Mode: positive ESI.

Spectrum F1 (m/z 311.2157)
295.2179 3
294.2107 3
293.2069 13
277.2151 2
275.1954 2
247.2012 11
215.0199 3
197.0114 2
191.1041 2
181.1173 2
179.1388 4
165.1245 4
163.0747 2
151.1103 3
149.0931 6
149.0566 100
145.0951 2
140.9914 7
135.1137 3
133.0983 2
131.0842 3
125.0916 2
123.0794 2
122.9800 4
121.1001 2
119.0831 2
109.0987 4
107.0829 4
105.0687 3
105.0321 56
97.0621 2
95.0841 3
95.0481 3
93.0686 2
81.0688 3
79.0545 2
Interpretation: Neutral losses: H2O to 293.2069, CH2O2 + H2O to 247.2012. Formula: undetermined. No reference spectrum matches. Observed at 376 s.

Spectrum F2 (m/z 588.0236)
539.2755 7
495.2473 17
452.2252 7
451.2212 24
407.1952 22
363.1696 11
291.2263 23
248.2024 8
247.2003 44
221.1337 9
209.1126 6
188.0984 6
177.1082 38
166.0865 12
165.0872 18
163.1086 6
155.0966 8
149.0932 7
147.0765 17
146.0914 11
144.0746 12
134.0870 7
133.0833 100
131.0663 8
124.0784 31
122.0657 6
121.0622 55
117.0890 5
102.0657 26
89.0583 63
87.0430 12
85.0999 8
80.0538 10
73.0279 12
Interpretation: By mass alone: 89.0583 C4H9O2+, 87.0430 C4H7O2+, 85.0999 C6H13+, 73.0279 C3H5O2+. Possible markers: 89.0583 (polyethylene glycol unit). Formula: undetermined. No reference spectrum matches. Observed at 415 s.

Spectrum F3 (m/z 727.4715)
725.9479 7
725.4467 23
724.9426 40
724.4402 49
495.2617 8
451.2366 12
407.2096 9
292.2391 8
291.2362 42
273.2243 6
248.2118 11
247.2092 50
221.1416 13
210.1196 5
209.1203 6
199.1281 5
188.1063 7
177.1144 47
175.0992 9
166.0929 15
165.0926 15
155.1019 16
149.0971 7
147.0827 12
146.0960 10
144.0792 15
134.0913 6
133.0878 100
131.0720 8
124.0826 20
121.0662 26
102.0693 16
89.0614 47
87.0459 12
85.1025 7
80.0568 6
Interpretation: By mass alone: 89.0614 C4H9O2+, 87.0459 C4H7O2+, 85.1025 C6H13+. Possible markers: 89.0614 (polyethylene glycol unit). Formula: undetermined. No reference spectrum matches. Observed at 416 s.

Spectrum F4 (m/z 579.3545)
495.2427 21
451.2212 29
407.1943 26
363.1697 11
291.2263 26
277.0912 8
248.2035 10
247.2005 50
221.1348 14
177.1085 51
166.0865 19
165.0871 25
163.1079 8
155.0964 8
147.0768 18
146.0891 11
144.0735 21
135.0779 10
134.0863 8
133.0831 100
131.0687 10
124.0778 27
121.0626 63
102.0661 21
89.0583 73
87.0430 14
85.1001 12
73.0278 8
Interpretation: By mass alone: 124.0778 C7H10NO+, 89.0583 C4H9O2+, 87.0430 C4H7O2+, 85.1001 C6H13+, 73.0278 C3H5O2+. Possible markers: 89.0583 (polyethylene glycol unit). Formula: undetermined. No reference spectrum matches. Observed at 415 s.

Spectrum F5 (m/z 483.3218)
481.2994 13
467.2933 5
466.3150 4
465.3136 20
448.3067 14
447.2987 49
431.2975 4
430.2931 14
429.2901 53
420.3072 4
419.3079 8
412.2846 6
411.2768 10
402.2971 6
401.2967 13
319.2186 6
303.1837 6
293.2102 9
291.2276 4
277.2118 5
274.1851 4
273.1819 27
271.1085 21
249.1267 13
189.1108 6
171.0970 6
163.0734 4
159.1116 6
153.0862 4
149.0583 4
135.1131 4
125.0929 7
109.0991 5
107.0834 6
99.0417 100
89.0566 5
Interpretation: Neutral losses: H2O to 465.3136, 2 H2O to 447.2987, 3 H2O to 429.2901. Formula: undetermined. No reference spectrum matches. Observed at 381 s.

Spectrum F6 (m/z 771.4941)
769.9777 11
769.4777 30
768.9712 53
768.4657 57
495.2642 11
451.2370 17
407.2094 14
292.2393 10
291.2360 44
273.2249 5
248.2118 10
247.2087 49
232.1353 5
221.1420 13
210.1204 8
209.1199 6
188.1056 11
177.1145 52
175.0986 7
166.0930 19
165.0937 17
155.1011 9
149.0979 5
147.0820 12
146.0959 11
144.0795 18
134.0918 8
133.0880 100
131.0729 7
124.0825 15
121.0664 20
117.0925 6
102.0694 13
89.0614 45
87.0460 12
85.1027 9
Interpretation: By mass alone: 89.0614 C4H9O2+, 87.0460 C4H7O2+, 85.1027 C6H13+. Possible markers: 89.0614 (polyethylene glycol unit). Formula: undetermined. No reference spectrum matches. Observed at 416 s.

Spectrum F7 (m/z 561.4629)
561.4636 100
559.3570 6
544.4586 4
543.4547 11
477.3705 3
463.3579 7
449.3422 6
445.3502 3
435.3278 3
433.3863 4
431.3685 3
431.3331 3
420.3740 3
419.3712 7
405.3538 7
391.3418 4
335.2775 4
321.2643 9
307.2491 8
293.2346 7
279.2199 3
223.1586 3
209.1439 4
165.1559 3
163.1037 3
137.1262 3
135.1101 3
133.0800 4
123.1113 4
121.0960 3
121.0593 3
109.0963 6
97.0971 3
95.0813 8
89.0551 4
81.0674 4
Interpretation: Neutral losses: H2O to 543.4547. By mass alone: 121.0960 C4H13N2O2+. Formula: undetermined. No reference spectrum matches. Observed at 411 s.

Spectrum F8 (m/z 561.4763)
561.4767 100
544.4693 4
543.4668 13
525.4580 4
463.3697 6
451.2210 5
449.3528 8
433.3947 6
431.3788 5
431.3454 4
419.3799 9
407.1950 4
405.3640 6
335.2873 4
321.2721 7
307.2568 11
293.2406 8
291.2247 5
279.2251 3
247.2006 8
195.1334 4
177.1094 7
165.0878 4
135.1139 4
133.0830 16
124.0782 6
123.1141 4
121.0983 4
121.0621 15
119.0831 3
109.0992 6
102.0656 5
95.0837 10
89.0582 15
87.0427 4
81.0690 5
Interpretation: Neutral losses: H2O to 543.4668, 2 H2O to 525.4580. By mass alone: 89.0582 C4H9O2+, 87.0427 C4H7O2+. Possible markers: 89.0582 (polyethylene glycol unit). Formula: undetermined. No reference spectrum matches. Observed at 414 s.

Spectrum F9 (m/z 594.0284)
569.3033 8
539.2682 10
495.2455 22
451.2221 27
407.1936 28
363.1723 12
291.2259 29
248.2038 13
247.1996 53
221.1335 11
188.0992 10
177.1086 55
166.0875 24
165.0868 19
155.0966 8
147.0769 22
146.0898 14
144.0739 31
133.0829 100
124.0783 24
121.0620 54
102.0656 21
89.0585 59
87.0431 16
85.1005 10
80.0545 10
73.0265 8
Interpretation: By mass alone: 89.0585 C4H9O2+, 87.0431 C4H7O2+, 85.1005 C6H13+. Possible markers: 89.0585 (polyethylene glycol unit). Formula: undetermined. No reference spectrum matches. Observed at 414 s.

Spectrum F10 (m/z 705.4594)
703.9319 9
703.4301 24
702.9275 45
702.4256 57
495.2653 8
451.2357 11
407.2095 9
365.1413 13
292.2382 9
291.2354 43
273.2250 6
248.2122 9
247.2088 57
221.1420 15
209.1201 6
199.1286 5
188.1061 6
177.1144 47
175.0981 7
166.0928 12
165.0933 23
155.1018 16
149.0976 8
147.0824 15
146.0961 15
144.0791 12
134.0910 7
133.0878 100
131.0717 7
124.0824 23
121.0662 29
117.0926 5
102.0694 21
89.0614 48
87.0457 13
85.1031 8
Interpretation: By mass alone: 89.0614 C4H9O2+, 87.0457 C4H7O2+, 85.1031 C6H13+. Possible markers: 89.0614 (polyethylene glycol unit). Formula: undetermined. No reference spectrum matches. Observed at 417 s.

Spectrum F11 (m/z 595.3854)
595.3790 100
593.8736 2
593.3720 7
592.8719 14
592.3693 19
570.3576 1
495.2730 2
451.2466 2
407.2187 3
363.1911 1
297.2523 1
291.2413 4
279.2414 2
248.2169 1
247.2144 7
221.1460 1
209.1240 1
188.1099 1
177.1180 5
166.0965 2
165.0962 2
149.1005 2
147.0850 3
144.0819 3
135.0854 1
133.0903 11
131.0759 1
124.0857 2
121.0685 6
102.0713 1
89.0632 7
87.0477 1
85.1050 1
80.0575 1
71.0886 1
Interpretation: Ion formula probably C31H56NaO9+. This scan alone may not settle the call. Observed at 423 s.

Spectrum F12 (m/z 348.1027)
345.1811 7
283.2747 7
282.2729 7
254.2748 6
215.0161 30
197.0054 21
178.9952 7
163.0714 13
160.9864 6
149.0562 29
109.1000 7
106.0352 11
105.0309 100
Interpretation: Ranked ion formulas (unconfirmed): C12H18N3O9+ (68% of fragment height). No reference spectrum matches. Observed at 399 s.

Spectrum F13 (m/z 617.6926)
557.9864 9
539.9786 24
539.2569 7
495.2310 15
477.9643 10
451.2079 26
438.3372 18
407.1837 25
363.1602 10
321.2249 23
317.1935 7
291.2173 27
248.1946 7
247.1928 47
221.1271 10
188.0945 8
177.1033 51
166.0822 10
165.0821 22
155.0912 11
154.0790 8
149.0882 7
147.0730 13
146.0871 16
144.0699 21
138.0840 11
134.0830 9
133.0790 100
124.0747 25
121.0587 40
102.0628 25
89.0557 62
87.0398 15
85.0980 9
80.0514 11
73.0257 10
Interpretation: By mass alone: 80.0514 C5H6N+. Formula: undetermined. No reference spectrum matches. Observed at 413 s.

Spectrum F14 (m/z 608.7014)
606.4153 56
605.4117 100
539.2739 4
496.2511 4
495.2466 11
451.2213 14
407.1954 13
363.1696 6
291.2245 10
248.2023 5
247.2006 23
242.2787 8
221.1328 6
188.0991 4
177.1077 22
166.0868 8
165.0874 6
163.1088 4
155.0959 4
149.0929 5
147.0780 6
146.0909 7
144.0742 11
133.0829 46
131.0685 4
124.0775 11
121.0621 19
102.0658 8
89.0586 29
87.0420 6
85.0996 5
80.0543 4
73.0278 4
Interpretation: By mass alone: 146.0909 C5H12N3O2+, 124.0775 C7H10NO+, 89.0586 C4H9O2+. Possible markers: 89.0586 (polyethylene glycol unit). Formula: undetermined. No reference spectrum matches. Observed at 415 s.

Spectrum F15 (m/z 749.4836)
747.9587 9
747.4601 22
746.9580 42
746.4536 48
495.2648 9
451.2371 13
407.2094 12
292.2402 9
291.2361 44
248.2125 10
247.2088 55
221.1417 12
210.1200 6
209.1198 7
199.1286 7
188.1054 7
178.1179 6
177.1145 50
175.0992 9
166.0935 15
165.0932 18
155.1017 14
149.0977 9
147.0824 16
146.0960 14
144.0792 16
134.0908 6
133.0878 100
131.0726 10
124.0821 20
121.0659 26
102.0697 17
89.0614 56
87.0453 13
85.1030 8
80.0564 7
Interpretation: By mass alone: 89.0614 C4H9O2+, 87.0453 C4H7O2+, 85.1030 C6H13+. Possible markers: 89.0614 (polyethylene glycol unit). Formula: undetermined. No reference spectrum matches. Observed at 416 s.

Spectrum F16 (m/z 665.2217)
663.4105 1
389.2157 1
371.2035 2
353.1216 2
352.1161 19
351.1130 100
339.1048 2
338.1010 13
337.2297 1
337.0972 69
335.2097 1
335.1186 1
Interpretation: Ranked ion formulas (unconfirmed): C35H37O13+ (94% of fragment height). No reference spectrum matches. Observed at 383 s.

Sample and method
Species: Homo sapiens
Acquired on: maXis
Preparation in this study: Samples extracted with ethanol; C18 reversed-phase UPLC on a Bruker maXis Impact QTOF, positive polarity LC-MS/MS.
Run details: clinical group: healthy late preterm infant; method: C18 RP-UPLC maXis Impact positive mode; material: oral cavity swab
Keywords: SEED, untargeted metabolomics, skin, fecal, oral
